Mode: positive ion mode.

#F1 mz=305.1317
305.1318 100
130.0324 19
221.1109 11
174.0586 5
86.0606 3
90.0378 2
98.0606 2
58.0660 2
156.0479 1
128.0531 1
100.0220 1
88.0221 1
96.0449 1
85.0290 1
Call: Likely formula C16H20N2O2S ([M+H]+, ion C16H21N2O2S+). RT 2.3 min.
Annotated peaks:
  58.0660 C3H8N+
  85.0290 C4H5O2+
  86.0606 C4H8NO+
  88.0221 C3H6NS+
  90.0378 C3H8NS+
  96.0449 C5H6NO+
  98.0606 C5H8NO+
  100.0220 C4H6NS+
  128.0531 C6H10NS+
  130.0324 C5H8NOS+
  156.0479 C7H10NOS+
  174.0586 C7H12NO2S+
  221.1109 C12H17N2S+ loss of C4H4O2
  305.1318 C16H21N2O2S+ precursor

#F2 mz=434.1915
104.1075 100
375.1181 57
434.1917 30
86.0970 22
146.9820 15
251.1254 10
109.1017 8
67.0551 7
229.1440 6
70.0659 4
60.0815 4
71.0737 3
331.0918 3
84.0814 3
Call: Tentatively the lipid LPC 9:1;O (C17H34NO8P, [M+Na]+). RT 2.3 min.
Annotated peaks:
  67.0551 C5H7+
  70.0659 C4H8N+
  86.0970 C5H12N+
  104.1075 C5H14NO+
  109.1017 C8H13+
  146.9820 C2H5NaO4P+
  229.1440 C12H21O4+
  251.1254 C12H20NaO4+
  375.1181 C14H25NaO8P+ loss of C3H9N
  434.1917 C17H34NNaO8P+ precursor

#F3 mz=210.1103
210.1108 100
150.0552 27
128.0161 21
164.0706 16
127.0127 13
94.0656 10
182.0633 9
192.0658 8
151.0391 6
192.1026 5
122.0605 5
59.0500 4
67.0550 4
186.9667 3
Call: The ion is C9H17NNaO3+. This ion alone may not settle the call. RT 2.3 min.

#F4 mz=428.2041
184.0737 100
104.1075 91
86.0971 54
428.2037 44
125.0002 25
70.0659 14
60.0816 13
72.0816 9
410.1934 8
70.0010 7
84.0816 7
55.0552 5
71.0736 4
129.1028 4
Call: Likely the lipid LPC 9:1;O2 (C17H34NO9P, [M+H]+). RT 2.3 min.
Annotated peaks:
  55.0552 C4H7+
  60.0816 C3H10N+
  70.0659 C4H8N+
  72.0816 C4H10N+
  84.0816 C5H10N+
  86.0971 C5H12N+
  104.1075 C5H14NO+
  125.0002 C2H6O4P+
  184.0737 C5H15NO4P+
  428.2037 C17H35NO9P+ precursor

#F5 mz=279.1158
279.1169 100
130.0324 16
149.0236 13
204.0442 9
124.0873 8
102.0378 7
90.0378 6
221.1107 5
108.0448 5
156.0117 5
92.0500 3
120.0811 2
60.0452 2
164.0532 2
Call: Tentative composition C14H19N2O2S+. This ion alone may not settle the call. RT 2.4 min.
Annotated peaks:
  60.0452 C2H6NO+
  90.0378 C3H8NS+
  92.0500 C6H6N+
  102.0378 C4H8NS+
  108.0448 C6H6NO+
  120.0811 C8H10N+
  130.0324 C5H8NOS+
  156.0117 C6H6NO2S+
  164.0532 C9H10NS+
  221.1107 C12H17N2S+ loss of C2H2O2
  279.1169 C14H19N2O2S+ precursor

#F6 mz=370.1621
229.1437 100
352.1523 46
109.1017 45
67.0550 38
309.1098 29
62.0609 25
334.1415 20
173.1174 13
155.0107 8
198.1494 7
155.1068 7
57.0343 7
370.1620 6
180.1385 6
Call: Tentatively the lipid LPE 9:1;O (C14H28NO8P, [M+H]+). RT 2.3 min.
Annotated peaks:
  57.0343 C3H5O+
  62.0609 C2H8NO+
  67.0550 C5H7+
  109.1017 C8H13+
  155.0107 C3H8O5P+
  155.1068 C9H15O2+
  173.1174 C9H17O3+
  180.1385 C11H18NO+
  198.1494 C11H20NO2+
  229.1437 C12H21O4+
  309.1098 C12H22O7P+ loss of C2H7NO
  334.1415 C14H25NO6P+ loss of 2 H2O
  352.1523 C14H27NO7P+ loss of H2O
  370.1620 C14H29NO8P+ precursor

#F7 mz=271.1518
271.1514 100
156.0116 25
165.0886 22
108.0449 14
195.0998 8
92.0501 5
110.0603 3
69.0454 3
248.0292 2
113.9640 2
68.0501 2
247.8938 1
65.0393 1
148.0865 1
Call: Small ions: 108.0449 C6H6NO+, 92.0501 C6H6N+, 69.0454 C3H5N2+, 68.0501 C4H6N+, 65.0393 C5H5+. RT 2.3 min.

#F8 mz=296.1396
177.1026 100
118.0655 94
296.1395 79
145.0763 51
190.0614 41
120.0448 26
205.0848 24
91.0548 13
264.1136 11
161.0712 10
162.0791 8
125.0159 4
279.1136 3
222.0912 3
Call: Ranked ion formulas (unconfirmed): C17H18N3O2+ (93% of fragment height). The first would be C17H17N3O2 as [M+H]+. If C17H18N3O2+: fragment formulas: 264.1136 C16H14N3O+, 190.0614 C9H8N3O2+, 177.1026 C10H13N2O+, 161.0712 C9H9N2O+, 145.0763 C9H9N2+, 120.0448 C7H6NO+, 118.0655 C8H8N+, 91.0548 C7H7+. RT 2.3 min.

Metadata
Instrument: Q Exactive Plus
Run type: pooled QC
Method: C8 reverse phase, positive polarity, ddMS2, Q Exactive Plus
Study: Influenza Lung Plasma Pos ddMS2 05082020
